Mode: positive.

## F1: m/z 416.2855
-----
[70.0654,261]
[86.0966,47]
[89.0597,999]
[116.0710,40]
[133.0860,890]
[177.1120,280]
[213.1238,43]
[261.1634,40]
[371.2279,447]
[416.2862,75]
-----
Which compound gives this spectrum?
Ion formula probably C18H42NO9+. Estimated probability 0.84. It comes off at 2.4 min.
Peak assignments: 416.2862: precursor | 371.2279: C16H35O9+ loss of C2H7N | 177.1120: C8H17O4+ | 133.0860: C6H13O3+ | 89.0597: C4H9O2+

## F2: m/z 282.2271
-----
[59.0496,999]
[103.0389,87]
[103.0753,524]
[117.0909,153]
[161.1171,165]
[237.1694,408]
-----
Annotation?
Ion formula probably C13H32NO5+. Estimated probability 0.70. It comes off at 2.4 min.
Peak assignments: 237.1694: C11H25O5+ loss of C2H7N | 117.0909: C6H13O2+ | 103.0753: C5H11O2+ | 103.0389: C4H7O3+ | 59.0496: C3H7O+

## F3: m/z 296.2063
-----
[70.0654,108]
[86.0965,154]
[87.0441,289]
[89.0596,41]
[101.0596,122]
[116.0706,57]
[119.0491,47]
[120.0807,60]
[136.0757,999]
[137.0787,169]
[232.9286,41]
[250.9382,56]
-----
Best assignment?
Ion formula probably C13H30NO6+. Another ion of the same compound would help confirm this. Estimated probability 0.52. It comes off at 2.4 min.
Peak assignments: 136.0757: C8H10NO+ | 120.0807: C8H10N+ | 119.0491: C8H7O+ | 116.0706: C5H10NO2+ | 101.0596: C5H9O2+ | 89.0596: C4H9O2+ | 87.0441: C4H7O2+ | 86.0965: C5H12N+ | 70.0654: C4H8N+

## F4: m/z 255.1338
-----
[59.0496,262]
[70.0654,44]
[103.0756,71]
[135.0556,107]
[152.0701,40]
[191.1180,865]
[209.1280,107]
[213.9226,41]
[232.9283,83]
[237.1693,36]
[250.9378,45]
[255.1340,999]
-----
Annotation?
Likely formula C12H18N2O4 ([M+H]+, ion C12H19N2O4+). Estimated probability 0.88. It comes off at 2.4 min.
Peak assignments: 255.1340: precursor | 209.1280: C11H17N2O2+ loss of CH2O2 | 191.1180: C11H15N2O+ loss of CH2O2 + H2O | 152.0701: C8H10NO2+ | 135.0556: C7H7N2O+ | 103.0756: C5H11O2+ | 70.0654: C4H8N+ | 59.0496: C3H7O+
Chance of each structure for C12H18N2O4 [M+H]+: CCC(C)(O)c1cnc(CC(C)C(=O)O)c(=O)[nH]1 (in silico) 9% | CC(Cc1cnc(C(O)C(C)C)c(=O)[nH]1)C(=O)O (in silico) 3% | other 88%

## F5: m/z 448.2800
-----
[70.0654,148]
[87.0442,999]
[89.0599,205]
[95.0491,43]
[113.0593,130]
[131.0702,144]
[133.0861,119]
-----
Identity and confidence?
Formula candidates: C24H38N3O5+ 0.62; C22H43NO6P+ 0.11. If right, neutral C24H37N3O5, [M+H]+. Under C24H38N3O5+: assigned ions: 131.0702 C6H11O3+, 113.0593 C6H9O2+, 95.0491 C6H7O+, 87.0442 C4H7O2+, 70.0654 C4H8N+. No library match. It comes off at 2.5 min.

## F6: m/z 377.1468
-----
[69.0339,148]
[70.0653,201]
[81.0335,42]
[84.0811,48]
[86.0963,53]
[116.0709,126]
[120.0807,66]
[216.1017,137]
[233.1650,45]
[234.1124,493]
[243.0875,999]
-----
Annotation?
Small ions: 120.0807 C8H10N+, 116.0709 C5H10NO2+, 86.0963 C5H12N+, 70.0653 C4H8N+, 69.0339 C4H5O+. Possible markers: 70.0653 (proline immonium). Formula candidates: C20H22N2NaO4+ 0.13. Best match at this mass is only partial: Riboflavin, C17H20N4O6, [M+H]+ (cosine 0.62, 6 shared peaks). It comes off at 2.5 min.

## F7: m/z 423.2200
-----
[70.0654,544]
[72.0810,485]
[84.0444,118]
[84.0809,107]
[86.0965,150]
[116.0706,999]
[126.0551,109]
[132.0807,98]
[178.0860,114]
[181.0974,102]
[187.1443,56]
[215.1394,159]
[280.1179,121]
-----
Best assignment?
Small ions: 132.0807 C9H10N+, 126.0551 C6H8NO2+, 116.0706 C5H10NO2+, 86.0965 C5H12N+, 84.0809 C5H10N+, 84.0444 C4H6NO+, 72.0810 C4H10N+, 70.0654 C4H8N+. Possible markers: 86.0965 (leucine or isoleucine immonium), 70.0654 (proline immonium). Formula: undetermined. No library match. It comes off at 2.5 min.

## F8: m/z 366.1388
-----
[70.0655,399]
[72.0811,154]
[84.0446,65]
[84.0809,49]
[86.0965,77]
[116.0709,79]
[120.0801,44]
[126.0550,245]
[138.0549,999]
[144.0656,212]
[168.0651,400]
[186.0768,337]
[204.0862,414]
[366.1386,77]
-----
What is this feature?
Tentatively Gal.beta.1-4GlcNAc, CC(=O)NC1C(O)OC(CO)C(OC2OC(CO)C(O)C(O)C2O)C1O or a related isomer (C14H25NO11, [M+H-H2O]+). Estimated probability 0.63. It comes off at 2.5 min.
Peak assignments: 366.1386: precursor | 204.0862: C8H14NO5+ | 186.0768: C8H12NO4+ | 168.0651: C8H10NO3+ | 144.0656: C6H10NO3+ | 138.0549: C7H8NO2+ | 126.0550: C6H8NO2+ | 120.0801: C8H10N+ | 116.0709: C5H10NO2+ | 86.0965: C5H12N+ | 84.0809: C5H10N+ | 84.0446: C4H6NO+ | 72.0811: C4H10N+ | 70.0655: C4H8N+
Chance of each structure for C14H25NO11 [M+H-H2O]+: Gal.beta.1-4GlcNAc, CC(=O)NC1C(O)OC(CO)C(OC2OC(CO)C(O)C(O)C2O)C1O 63% | Glycan Lacto-N-biose, CC(=O)NC1C(O)OC(CO)C(O)C1OC1OC(CO)C(O)C(O)C1O 6% | other 31%

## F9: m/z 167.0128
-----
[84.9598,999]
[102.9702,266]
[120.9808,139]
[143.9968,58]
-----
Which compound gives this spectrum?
Reads as inorganic or metal-containing ion. Estimated probability 0.80. It comes off at 2.5 min.

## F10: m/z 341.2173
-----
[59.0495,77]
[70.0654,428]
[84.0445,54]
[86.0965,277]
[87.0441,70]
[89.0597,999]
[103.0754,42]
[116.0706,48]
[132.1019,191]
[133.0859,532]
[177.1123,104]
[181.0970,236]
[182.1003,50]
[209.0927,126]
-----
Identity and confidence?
Small ions: 133.0859 C6H13O3+, 132.1019 C6H14NO2+, 89.0597 C4H9O2+, 87.0441 C4H7O2+, 86.0965 C5H12N+, 84.0445 C4H6NO+, 70.0654 C4H8N+, 59.0495 C3H7O+. Possible markers: 133.0859 (polyethylene glycol unit), 89.0597 (polyethylene glycol unit), 86.0965 (leucine or isoleucine immonium). Formula candidates: C16H29N4O4+ 0.08. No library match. It comes off at 2.5 min.

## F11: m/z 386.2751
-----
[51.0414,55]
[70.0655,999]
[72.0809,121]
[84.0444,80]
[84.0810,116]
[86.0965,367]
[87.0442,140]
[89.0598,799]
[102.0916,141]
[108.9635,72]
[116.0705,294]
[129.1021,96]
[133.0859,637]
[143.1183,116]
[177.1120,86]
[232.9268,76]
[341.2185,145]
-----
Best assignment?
Neutral losses: C2H7N to 341.2185. Small ions: 143.1183 C7H15N2O+, 133.0859 C6H13O3+, 129.1021 C6H13N2O+, 116.0705 C5H10NO2+, 102.0916 C5H12NO+, 89.0598 C4H9O2+, 87.0442 C4H7O2+, 86.0965 C5H12N+, 84.0810 C5H10N+, 84.0444 C4H6NO+, 72.0809 C4H10N+, 70.0655 C4H8N+. Possible markers: 133.0859 (polyethylene glycol unit), 89.0598 (polyethylene glycol unit), 86.0965 (leucine or isoleucine immonium). Formula candidates: C18H36N5O4+ 0.12. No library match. It comes off at 2.5 min.

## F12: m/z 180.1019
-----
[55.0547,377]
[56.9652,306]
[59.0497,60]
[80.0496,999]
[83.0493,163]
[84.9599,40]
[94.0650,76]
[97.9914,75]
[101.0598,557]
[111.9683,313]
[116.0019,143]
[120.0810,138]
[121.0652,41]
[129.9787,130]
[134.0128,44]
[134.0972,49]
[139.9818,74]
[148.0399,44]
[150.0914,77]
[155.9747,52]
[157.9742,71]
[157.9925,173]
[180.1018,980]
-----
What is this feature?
Ion formula probably C10H14NO2+. Estimated probability 0.84. It comes off at 2.5 min.
Peak assignments: 180.1018: precursor | 150.0914: C9H12NO+ loss of CH2O | 134.0972: C9H12N+ loss of CH2O2 | 121.0652: C8H9O+ loss of C2H5NO | 120.0810: C8H10N+ loss of C2H4O2 | 101.0598: C5H9O2+ loss of C5H5N | 94.0650: C6H8N+ loss of C4H6O2 | 83.0493: C5H7O+ loss of C5H7NO | 80.0496: C5H6N+ | 59.0497: C3H7O+ | 55.0547: C4H7+
Chance of each structure for C10H14NO2 [M]+: carboxybutylpyridinium, O=C(O)CCCC[n+]1ccccc1 24% | other 76%

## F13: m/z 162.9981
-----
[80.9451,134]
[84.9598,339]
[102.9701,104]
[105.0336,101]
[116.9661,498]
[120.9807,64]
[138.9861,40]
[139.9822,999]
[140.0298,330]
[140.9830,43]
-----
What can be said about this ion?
Reads as inorganic or metal-containing ion. This scan alone may not settle the call. Estimated probability 0.78. It comes off at 2.5 min.

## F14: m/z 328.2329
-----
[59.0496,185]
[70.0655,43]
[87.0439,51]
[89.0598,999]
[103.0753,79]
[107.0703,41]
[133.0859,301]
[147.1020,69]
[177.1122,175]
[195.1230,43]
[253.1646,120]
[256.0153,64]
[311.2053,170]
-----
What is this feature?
Tentatively COCCOCCOCCOCCOCCOCCOC (C14H30O7, [M+NH4]+). Estimated probability 0.59. It comes off at 2.5 min.
Peak assignments: 311.2053: C14H31O7+ loss of NH3 | 253.1646: C11H25O6+ loss of C3H9NO | 195.1230: C8H19O5+ | 177.1122: C8H17O4+ | 147.1020: C7H15O3+ | 133.0859: C6H13O3+ | 107.0703: C4H11O3+ | 103.0753: C5H11O2+ | 89.0598: C4H9O2+ | 87.0439: C4H7O2+ | 59.0496: C3H7O+
Chance of each structure for C14H30O7 [M+NH4]+: COCCOCCOCCOCCOCCOCCOC 59% | other 41%

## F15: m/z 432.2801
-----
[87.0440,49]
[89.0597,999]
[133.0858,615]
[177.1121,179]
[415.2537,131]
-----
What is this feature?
Likely Nonaethylene glycol, OCCOCCOCCOCCOCCOCCOCCOCCOCCO (C18H38O10, [M+NH4]+). Likely class: Organooxygen compounds. Estimated probability 0.88. It comes off at 2.6 min.
Peak assignments: 415.2537: C18H39O10+ loss of NH3 | 177.1121: C8H17O4+ (*CCOCCOCCOCCO) | 133.0858: C6H13O3+ (*CCOCCOCCO) | 89.0597: C4H9O2+ (*CCOCCO) | 87.0440: C4H7O2+
Chance of each structure for C18H38O10 [M+NH4]+: Nonaethylene glycol, OCCOCCOCCOCCOCCOCCOCCOCCOCCO 88% | other 12%

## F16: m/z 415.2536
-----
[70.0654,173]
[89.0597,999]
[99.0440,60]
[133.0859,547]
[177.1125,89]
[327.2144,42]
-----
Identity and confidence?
Small ions: 133.0859 C6H13O3+, 99.0440 C5H7O2+, 89.0597 C4H9O2+, 70.0654 C4H8N+. Possible markers: 133.0859 (polyethylene glycol unit), 89.0597 (polyethylene glycol unit), 70.0654 (proline immonium). Formula: undetermined. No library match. It comes off at 2.6 min.

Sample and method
Sample origin: Homo sapiens
Instrument: Q Exactive
Preparation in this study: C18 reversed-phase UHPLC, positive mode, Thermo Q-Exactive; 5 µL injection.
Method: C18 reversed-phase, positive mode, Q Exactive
Time: 12:00
Title: SEED - - part 1 Jan 2018
